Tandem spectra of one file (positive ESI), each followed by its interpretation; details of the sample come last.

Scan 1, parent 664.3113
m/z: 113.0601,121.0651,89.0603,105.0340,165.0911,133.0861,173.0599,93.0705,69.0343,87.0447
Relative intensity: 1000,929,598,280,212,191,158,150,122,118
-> Low-mass fragments fit 121.0651 C8H9O+, 113.0601 C6H9O2+, 93.0705 C7H9+, 89.0603 C4H9O2+, 87.0447 C4H7O2+, 69.0343 C4H5O+. Often a marker: 89.0603 (polyethylene glycol unit); isomers are possible. No confident formula. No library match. Elutes at 17.7 min.

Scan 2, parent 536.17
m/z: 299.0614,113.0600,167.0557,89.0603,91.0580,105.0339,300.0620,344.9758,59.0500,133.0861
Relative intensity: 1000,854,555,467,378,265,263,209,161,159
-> Likely siloxane background ion. A better scan would help confirm this. Elutes at 17.7 min.

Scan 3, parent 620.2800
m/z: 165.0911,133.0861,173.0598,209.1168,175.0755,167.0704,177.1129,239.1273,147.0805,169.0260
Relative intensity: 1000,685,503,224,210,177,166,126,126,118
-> No confident formula. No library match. Elutes at 17.7 min.

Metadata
Organism: Theonella swinhoei
Instrument: Q Exactive
Run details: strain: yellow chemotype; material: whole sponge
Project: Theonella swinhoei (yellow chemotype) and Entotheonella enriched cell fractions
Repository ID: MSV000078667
